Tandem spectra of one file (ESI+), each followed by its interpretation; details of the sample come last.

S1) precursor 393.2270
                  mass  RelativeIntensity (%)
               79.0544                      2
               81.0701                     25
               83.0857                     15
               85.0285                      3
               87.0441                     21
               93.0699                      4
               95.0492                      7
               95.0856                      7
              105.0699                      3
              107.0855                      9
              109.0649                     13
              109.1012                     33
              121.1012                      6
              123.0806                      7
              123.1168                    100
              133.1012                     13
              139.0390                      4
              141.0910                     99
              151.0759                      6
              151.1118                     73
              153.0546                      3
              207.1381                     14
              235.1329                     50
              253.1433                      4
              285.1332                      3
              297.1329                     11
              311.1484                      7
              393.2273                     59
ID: Likely formula C22H32O6 ([M+H]+, ion C22H33O6+). (p = 0.74). tR 5.9 min.
Fragment ions: 81.0701 = C6H9+ | 83.0857 = C6H11+ | 87.0441 = C4H7O2+ | 93.0699 = C7H9+ | 95.0492 = C6H7O+ | 95.0856 = C7H11+ | 107.0855 = C8H11+ | 109.0649 = C7H9O+ | 109.1012 = C8H13+ | 121.1012 = C9H13+ | 123.0806 = C8H11O+ | 123.1168 = C9H15+ | 133.1012 = C10H13+ | 139.0390 = C7H7O3+ | 141.0910 = C8H13O2+ | 151.0759 = C9H11O2+ | 151.1118 = C10H15O+ | 207.1381 = C13H19O2+ | 235.1329 = C14H19O3+ | 297.1329 = C15H21O6+ (C7H12 lost) | 311.1484 = C16H23O6+ (C6H10 lost) | 393.2273 = precursor

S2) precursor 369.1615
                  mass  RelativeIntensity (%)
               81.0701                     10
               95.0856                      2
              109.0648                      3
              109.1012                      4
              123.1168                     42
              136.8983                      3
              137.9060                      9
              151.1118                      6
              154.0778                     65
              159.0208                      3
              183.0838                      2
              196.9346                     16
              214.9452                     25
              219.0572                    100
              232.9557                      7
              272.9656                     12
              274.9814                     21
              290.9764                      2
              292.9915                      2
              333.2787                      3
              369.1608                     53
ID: Fragments with one fitting formula: 123.1168 C9H15+, 81.0701 C6H9+. Ranked ion formulas (unconfirmed): C23H26ClO2+, score 0.47. tR 6.1 min.

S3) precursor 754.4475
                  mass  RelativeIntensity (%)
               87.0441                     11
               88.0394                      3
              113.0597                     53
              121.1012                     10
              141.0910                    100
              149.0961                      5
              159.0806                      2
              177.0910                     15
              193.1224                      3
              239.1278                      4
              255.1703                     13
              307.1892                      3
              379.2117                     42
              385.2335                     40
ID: Fragments with one fitting formula: 121.1012 C9H13+, 87.0441 C4H7O2+. tR 6.1 min.

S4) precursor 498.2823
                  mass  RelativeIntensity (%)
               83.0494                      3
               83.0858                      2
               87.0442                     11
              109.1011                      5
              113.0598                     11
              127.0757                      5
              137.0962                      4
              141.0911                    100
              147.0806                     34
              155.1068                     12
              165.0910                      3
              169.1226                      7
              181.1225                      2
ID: Best ion formula, uncertain: C29H40NO6+. A better scan would help confirm this. (p = 0.75). tR 6.1 min.
Fragment ions: 87.0442 = C4H7O2+ | 109.1011 = C8H13+ | 113.0598 = C6H9O2+ | 127.0757 = C7H11O2+ | 141.0911 = C8H13O2+ | 147.0806 = C10H11O+ | 155.1068 = C9H15O2+ | 169.1226 = C10H17O2+
Chance of each structure for C29H36O6 [M+NH4]+: C=C(C)C(=O)OCCCOc1ccc(C(C)(C)c2ccc(OCCCOC(=O)C(=C)C)cc2)cc1 (27%) | CC=C(O)C(=O)CCCOc1ccc(C(C)(C)c2ccc(OCCCC(=O)C(O)=CC)cc2)cc1 (5%) | C=C(C)C(=O)OC(C)COc1ccc(C(C)(C)c2ccc(OCC(C)OC(=O)C(=C)C)cc2)cc1 (4%) | CCC(=O)C(=O)CCCOc1ccc(C(C)(C)c2ccc(OCCCC(=O)C(=O)CC)cc2)cc1 (3%) | something else (61%)

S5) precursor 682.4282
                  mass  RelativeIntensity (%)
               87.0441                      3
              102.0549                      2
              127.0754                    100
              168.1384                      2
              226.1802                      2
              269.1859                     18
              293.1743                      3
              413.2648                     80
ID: Ranked ion formulas (unconfirmed): C35H60N3O10+, score 0.15. tR 6.2 min.

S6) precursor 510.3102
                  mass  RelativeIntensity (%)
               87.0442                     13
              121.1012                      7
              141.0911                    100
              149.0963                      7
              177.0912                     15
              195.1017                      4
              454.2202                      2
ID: Fragments with one fitting formula: 149.0963 C10H13O+, 121.1012 C9H13+, 87.0442 C4H7O2+. Ranked ion formulas (unconfirmed): C24H48NO8S+, score 0.25. tR 6.2 min.

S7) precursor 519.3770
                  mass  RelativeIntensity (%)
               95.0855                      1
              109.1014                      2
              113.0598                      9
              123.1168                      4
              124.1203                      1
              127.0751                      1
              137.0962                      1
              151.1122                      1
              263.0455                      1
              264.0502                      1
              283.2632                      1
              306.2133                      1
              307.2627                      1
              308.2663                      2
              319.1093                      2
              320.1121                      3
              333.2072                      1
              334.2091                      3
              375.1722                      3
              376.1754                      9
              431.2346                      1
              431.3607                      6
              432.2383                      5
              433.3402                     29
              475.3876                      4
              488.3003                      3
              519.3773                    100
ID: Mass differences fit CO2 to 475.3876. Fragments with one fitting formula: 123.1168 C9H15+, 109.1014 C8H13+. tR 6.4 min.

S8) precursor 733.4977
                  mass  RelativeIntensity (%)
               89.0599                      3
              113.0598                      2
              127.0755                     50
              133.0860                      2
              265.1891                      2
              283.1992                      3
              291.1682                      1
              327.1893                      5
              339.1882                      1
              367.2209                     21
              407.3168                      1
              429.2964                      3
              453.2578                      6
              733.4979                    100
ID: Fragments with one fitting formula: 127.0755 C7H11O2+, 89.0599 C4H9O2+. tR 6.5 min.

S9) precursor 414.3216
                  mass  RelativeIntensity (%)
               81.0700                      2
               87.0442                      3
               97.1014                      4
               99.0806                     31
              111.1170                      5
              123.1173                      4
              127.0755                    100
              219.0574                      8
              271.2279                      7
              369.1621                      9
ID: Likely formula C23H40O5 ([M+NH4]+, ion C23H44NO5+). (p = 0.87). tR 6.6 min.
Fragment ions: 99.0806 = C6H11O+ | 111.1170 = C8H15+ | 123.1173 = C9H15+ | 127.0755 = C7H11O2+ | 271.2279 = C16H31O3+

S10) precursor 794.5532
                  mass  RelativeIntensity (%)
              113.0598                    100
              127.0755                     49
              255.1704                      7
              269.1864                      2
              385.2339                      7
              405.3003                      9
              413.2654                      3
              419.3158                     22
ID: Fragments with one fitting formula: 127.0755 C7H11O2+, 113.0598 C6H9O2+. tR 6.9 min.

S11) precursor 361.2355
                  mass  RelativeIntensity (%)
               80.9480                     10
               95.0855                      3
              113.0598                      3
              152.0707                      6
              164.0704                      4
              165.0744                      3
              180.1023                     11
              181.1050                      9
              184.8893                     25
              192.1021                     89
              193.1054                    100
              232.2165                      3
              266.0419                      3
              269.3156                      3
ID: Best ion formula, uncertain: C20H34NaO4+. This ion alone may not settle the call. Some main peaks are unassigned, so the spectrum may be mixed. tR 6.9 min.

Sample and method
Sample origin: Homo sapiens
MS platform: Q Exactive
Extract: methanol-water (1:1)
Method: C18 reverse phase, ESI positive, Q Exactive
Material: tooth powder
Clinical group: no disease reported
Data set: phase2 1000 teeth
Repository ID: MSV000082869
